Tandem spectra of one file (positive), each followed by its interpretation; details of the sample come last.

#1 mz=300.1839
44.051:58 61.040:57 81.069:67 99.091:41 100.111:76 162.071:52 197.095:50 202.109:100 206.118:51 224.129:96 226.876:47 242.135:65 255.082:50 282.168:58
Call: Small ions: 100.111 C6H14N+, 99.091 C5H11N2+, 81.069 C6H9+, 44.051 C2H6N+. Formula: undetermined. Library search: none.

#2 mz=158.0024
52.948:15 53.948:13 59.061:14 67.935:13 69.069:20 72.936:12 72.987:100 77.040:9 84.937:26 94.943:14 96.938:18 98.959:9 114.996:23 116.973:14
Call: Losses from the precursor: HNCO to 114.996. Formula: undetermined. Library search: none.

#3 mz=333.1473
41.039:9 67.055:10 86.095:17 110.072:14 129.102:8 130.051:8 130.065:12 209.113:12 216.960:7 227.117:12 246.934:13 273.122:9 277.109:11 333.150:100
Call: Small ions: 130.065 C9H8N+, 67.055 C5H7+, 41.039 C3H5+. Commonly read as 130.065 (indole methylene), though other structures fit. Formula: undetermined. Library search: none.

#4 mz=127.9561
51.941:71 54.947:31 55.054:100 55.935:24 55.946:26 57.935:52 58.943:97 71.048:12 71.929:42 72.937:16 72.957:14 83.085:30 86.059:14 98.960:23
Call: Likely inorganic or metal-containing ion. Estimated probability 0.80.

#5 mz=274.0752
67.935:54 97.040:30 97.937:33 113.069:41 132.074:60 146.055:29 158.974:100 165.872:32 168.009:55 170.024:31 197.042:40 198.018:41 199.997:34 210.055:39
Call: Formula: undetermined. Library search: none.

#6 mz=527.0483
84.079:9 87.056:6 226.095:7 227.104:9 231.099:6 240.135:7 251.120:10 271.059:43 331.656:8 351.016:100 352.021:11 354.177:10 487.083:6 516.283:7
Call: Ion formula probably C21H19O14S+. Estimated probability 0.58.
Peak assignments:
- 351.016 = C15H11O8S+
Ranked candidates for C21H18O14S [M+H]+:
- O=C(O)C1OC(Oc2cc(O)c3c(=O)c(-c4ccc(OS(=O)(=O)O)cc4)coc3c2)C(O)C(O)C1O 0.13
- O=C(O)C1OC(Oc2cc(O)c3c(=O)cc(-c4ccc(OS(=O)(=O)O)cc4)oc3c2)C(O)C(O)C1O 0.12
- O=C(O)C1OC(Oc2ccc(-c3coc4cc(OS(=O)(=O)O)cc(O)c4c3=O)cc2)C(O)C(O)C1O 0.07
- something else 0.68

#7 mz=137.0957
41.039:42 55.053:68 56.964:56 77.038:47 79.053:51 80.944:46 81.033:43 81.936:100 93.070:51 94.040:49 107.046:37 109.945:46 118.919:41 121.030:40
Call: Ion formula C9H13O+; adduct and structure open. Some main peaks are unassigned, so the spectrum may be mixed.

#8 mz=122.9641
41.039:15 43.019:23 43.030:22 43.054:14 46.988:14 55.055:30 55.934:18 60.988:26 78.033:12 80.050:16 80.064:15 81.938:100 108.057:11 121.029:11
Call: Formula: undetermined. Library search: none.

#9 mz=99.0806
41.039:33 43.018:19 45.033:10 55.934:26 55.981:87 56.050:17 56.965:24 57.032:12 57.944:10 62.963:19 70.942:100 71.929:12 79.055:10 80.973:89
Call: Ion formula probably C6H11O+. Some main peaks are unassigned, so the spectrum may be mixed.

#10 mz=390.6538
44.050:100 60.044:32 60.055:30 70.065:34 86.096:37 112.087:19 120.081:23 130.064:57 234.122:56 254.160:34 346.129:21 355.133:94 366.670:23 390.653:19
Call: Small ions: 120.081 C8H10N+, 86.096 C5H12N+, 70.065 C4H8N+, 60.044 C2H6NO+, 44.050 C2H6N+. Commonly read as 120.081 (phenylalanine immonium), 86.096 (leucine or isoleucine immonium), 70.065 (proline immonium), though other structures fit. Formula: undetermined. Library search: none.

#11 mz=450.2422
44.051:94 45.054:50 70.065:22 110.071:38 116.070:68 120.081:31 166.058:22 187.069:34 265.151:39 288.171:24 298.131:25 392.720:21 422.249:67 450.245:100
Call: Small ions: 120.081 C8H10N+, 116.070 C5H10NO2+, 70.065 C4H8N+. Commonly read as 120.081 (phenylalanine immonium), 70.065 (proline immonium), though other structures fit. Formula: undetermined. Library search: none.

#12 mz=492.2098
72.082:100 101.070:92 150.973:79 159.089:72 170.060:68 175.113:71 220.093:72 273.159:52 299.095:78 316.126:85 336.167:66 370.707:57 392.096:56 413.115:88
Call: Small ions: 101.070 C4H9N2O+, 72.082 C4H10N+. Formula: undetermined. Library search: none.

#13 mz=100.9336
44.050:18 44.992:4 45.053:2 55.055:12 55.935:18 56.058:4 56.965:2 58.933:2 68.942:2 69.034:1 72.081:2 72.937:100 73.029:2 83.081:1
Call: Formula: undetermined. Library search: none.

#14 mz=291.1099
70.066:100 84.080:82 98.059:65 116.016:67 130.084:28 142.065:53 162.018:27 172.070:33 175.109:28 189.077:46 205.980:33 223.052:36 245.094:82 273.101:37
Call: Small ions: 172.070 C6H10N3O3+, 142.065 C10H8N+, 84.080 C5H10N+. Commonly read as 84.080 (lysine or pipecolate immonium), though other structures fit. Formula: undetermined. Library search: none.

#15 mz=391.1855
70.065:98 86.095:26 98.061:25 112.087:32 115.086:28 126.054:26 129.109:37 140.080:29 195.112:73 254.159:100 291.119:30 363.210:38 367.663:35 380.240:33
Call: Small ions: 115.086 C5H11N2O+, 98.061 C5H8NO+, 86.095 C5H12N+, 70.065 C4H8N+. Commonly read as 86.095 (leucine or isoleucine immonium), 70.065 (proline immonium), though other structures fit. Formula: undetermined. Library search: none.

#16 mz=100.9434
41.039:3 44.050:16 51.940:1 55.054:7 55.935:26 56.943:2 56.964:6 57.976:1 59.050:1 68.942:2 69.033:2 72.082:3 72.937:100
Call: Formula: undetermined. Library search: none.

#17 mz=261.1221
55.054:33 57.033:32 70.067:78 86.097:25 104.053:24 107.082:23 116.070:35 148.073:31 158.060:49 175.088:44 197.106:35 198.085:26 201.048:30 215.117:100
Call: Ion formula probably C14H17N2O3+. This spectrum alone may not be enough to confirm it.

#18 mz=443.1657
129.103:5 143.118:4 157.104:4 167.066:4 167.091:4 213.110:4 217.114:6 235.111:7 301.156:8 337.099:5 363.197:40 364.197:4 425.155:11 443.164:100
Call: Losses from the precursor: H2O to 425.155, HPO3 to 363.197. Small ions: 143.118 C7H15N2O+. Formula: undetermined. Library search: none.

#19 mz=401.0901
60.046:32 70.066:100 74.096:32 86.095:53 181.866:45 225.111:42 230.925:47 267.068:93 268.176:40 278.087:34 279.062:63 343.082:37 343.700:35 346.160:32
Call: Small ions: 74.096 C4H12N+, 70.066 C4H8N+. Commonly read as 70.066 (proline immonium), though other structures fit. Formula: undetermined. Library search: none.

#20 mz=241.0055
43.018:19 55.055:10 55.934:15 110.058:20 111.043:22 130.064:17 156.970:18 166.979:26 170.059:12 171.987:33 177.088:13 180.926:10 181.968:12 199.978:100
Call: Formula: undetermined. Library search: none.

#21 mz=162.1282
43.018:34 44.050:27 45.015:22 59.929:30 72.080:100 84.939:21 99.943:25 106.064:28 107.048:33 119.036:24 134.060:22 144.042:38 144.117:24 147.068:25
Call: Ion formula probably C11H16N+. Some main peaks are unassigned, so the spectrum may be mixed.

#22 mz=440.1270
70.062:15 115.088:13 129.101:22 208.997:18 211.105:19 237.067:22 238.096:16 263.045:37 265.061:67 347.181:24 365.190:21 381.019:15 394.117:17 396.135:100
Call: Losses from the precursor: CO2 to 396.135. Small ions: 115.088 C5H11N2O+. Formula: undetermined. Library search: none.

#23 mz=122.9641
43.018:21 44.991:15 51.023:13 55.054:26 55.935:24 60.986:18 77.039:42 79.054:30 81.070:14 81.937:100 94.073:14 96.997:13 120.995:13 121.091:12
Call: Formula: undetermined. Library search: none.

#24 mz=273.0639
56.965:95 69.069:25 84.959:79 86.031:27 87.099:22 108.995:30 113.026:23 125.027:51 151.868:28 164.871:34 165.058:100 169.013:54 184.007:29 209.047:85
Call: Losses from the precursor: CH2O2 + H2O to 209.047. Small ions: 69.069 C5H9+. Formula: undetermined. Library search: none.

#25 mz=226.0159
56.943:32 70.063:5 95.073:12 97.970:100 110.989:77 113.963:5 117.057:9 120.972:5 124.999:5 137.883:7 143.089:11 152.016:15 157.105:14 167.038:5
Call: Likely inorganic or metal-containing ion. Estimated probability 0.80.

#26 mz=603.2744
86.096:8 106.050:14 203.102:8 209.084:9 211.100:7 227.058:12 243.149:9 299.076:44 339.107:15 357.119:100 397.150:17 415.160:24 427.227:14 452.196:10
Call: Small ions: 106.050 C3H8NO3+, 86.096 C5H12N+. Formula: undetermined. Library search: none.

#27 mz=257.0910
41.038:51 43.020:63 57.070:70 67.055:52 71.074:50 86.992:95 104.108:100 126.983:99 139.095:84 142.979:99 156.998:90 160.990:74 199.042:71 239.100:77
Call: Small ions: 104.108 C5H14NO+, 67.055 C5H7+, 57.070 C4H9+, 41.038 C3H5+. Commonly read as 104.108 (choline), though other structures fit. Formula: undetermined. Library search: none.

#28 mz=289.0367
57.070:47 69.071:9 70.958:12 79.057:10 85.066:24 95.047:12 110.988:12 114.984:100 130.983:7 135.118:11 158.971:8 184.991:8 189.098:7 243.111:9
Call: Small ions: 69.071 C5H9+, 57.070 C4H9+. Formula: undetermined. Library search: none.

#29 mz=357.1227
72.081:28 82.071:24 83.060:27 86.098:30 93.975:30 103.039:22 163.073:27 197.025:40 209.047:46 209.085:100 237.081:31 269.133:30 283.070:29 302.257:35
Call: Small ions: 103.039 C4H7O3+, 72.081 C4H10N+. Formula: undetermined. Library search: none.

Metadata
Organism or sample type: Homo sapiens
Acquired on: 6545 Q-TOF LC/MS
Dataset: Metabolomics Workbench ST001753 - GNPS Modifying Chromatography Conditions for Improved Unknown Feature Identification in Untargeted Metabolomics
Keywords: GNPS
MassIVE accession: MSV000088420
